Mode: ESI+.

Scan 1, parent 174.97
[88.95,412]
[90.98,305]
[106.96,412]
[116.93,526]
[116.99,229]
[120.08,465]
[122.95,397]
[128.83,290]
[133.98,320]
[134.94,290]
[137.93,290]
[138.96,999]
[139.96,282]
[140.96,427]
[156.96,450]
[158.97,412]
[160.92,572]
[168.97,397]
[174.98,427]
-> Reads as inorganic or metal-containing ion. RT = 344 s

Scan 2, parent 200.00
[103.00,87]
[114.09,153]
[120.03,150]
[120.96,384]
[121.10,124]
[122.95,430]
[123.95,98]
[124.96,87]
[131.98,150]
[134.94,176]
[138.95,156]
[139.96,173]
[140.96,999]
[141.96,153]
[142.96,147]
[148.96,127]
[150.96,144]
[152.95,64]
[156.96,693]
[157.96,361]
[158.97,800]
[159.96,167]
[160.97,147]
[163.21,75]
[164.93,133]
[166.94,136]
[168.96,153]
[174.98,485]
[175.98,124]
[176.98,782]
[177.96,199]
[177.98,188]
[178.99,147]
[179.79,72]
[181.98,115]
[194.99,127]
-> Reads as inorganic or metal-containing ion. RT = 345 s

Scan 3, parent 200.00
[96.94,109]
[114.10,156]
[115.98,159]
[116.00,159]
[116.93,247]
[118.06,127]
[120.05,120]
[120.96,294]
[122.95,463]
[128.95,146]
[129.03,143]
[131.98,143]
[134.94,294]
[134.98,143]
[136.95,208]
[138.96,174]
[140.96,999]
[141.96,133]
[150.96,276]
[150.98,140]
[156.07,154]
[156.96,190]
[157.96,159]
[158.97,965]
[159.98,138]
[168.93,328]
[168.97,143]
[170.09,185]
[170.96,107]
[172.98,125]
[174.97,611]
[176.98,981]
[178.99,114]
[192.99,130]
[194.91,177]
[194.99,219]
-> Reads as inorganic or metal-containing ion. RT = 346 s

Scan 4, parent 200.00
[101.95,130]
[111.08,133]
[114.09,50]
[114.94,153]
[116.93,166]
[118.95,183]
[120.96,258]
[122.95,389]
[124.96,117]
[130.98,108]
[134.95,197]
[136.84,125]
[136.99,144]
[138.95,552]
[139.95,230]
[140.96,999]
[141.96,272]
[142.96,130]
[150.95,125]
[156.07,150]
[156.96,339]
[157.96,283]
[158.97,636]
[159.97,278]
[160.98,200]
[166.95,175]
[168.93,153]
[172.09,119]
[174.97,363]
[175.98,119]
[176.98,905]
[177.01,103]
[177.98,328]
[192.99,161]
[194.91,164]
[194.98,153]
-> Reads as inorganic or metal-containing ion. RT = 349 s

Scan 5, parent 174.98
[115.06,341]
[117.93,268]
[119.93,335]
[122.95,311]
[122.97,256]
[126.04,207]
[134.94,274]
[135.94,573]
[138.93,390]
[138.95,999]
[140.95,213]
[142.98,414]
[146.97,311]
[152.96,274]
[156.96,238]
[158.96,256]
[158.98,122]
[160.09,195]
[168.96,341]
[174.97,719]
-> Reads as inorganic or metal-containing ion. RT = 352 s

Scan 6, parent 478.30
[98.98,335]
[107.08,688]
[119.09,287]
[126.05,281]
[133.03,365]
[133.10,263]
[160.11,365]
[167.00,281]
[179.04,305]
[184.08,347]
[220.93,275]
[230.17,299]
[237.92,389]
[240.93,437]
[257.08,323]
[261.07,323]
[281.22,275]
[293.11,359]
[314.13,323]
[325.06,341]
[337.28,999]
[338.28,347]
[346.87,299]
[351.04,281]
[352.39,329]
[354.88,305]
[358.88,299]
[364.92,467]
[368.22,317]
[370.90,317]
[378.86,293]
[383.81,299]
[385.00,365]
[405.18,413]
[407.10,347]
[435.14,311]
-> Tentative composition C23H45NO7P+. A better scan would help confirm this. RT = 356 s

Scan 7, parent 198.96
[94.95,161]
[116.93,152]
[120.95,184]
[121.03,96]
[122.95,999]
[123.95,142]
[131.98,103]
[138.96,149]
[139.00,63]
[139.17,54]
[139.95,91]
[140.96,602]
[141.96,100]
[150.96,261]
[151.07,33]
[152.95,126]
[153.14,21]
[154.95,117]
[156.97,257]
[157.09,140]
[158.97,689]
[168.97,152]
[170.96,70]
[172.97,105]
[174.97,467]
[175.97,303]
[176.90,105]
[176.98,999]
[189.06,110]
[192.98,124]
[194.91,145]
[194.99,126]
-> Reads as inorganic or metal-containing ion. RT = 356 s

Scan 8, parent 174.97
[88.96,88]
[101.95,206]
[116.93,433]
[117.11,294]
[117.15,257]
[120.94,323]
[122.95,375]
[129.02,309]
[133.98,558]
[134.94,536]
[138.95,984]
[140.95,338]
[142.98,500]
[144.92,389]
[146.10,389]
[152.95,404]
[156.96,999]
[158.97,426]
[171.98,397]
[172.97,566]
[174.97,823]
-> Reads as inorganic or metal-containing ion. RT = 358 s

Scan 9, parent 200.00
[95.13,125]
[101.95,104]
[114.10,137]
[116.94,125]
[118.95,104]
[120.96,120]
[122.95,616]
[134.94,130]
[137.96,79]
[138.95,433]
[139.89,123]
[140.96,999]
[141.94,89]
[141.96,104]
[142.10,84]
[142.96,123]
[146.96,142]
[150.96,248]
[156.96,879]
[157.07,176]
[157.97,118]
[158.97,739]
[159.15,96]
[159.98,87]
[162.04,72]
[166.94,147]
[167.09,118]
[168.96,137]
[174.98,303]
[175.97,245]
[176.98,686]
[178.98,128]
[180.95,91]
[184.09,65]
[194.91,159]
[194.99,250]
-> Reads as inorganic or metal-containing ion. RT = 359 s

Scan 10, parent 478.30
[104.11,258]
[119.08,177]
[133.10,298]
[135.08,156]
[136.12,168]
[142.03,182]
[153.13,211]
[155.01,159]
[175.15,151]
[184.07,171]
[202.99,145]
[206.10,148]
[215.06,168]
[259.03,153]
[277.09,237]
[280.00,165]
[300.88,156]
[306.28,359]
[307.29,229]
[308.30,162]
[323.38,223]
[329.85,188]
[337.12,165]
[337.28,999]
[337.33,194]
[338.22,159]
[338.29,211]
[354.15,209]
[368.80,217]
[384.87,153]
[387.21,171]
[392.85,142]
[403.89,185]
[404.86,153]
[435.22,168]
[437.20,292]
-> Tentative composition C23H45NO7P+. A better scan would help confirm this. RT = 359 s

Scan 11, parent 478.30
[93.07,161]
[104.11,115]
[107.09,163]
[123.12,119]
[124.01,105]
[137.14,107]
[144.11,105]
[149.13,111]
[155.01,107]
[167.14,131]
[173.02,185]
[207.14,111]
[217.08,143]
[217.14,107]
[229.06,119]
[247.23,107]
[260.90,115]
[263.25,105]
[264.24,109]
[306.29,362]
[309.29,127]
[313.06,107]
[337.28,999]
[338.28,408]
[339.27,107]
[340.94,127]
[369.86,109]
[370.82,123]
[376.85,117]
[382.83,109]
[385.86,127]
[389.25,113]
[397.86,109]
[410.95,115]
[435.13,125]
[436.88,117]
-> Tentative composition C23H45NO7P+. A better scan would help confirm this. RT = 360 s

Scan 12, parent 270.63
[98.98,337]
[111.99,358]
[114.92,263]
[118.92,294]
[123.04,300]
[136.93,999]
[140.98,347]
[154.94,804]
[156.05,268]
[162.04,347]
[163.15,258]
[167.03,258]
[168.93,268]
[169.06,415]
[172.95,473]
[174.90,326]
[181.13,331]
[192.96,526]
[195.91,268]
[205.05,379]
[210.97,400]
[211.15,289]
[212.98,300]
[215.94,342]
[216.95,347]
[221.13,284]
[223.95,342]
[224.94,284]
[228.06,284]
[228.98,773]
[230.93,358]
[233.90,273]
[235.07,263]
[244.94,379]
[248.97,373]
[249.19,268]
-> Reads as inorganic or metal-containing ion. RT = 361 s

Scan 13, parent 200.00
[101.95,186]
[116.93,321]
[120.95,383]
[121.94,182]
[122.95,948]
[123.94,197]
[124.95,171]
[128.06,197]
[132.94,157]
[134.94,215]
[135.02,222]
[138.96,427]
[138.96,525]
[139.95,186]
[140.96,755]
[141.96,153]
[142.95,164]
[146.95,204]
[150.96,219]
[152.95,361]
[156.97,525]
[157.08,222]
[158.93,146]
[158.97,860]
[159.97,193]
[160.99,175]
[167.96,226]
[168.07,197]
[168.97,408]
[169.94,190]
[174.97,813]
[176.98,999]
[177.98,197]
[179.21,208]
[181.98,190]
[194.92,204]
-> Reads as inorganic or metal-containing ion. RT = 364 s

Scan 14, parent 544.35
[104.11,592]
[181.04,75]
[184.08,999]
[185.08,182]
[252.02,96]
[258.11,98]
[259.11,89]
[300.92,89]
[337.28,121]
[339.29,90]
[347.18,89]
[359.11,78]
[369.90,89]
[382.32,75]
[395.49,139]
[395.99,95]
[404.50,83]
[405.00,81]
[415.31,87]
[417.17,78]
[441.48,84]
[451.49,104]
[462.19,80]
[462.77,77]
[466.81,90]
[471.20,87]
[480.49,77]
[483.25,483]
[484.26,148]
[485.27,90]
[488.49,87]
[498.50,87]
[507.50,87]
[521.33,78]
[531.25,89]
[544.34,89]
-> Fragment formulas: 184.08 C12H10NO+, 104.11 C5H14NO+. Tentatively the lipid LPC 20:4 (C28H50NO7P, [M+H]+). RT = 366 s

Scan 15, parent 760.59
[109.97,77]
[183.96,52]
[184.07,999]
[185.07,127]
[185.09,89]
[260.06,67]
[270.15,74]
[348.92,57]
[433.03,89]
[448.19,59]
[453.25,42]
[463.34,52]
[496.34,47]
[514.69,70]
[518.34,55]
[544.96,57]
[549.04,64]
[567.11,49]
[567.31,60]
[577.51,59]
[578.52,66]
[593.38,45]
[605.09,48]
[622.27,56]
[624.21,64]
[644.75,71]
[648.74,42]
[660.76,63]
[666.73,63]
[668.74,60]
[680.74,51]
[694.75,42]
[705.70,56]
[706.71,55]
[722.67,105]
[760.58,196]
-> Fragments: 185.09 C6H18O4P+, 184.07 C12H10NO+. Likely formula C42H82NO8P ([M+H]+, ion C42H83NO8P+). Class: Glycerophospholipids. RT = 368 s

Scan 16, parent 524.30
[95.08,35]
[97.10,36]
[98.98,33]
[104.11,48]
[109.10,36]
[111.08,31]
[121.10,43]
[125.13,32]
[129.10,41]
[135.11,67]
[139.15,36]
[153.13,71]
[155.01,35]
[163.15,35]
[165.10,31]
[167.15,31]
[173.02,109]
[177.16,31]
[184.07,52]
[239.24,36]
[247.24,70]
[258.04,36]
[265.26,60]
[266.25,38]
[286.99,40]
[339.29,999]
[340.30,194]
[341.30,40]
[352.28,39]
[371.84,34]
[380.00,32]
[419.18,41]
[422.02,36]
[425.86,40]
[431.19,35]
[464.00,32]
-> Ion formula C24H47NO9P+; adduct and structure open. RT = 370 s

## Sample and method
Source: Homo sapiens
Acquired on: maXis
Sample: extract: ethyl acetate then methanol; material: sputum; method: maXis qTOF, positive mode; clinical group: cystic fibrosis
Title: 4y longitudinal
MassIVE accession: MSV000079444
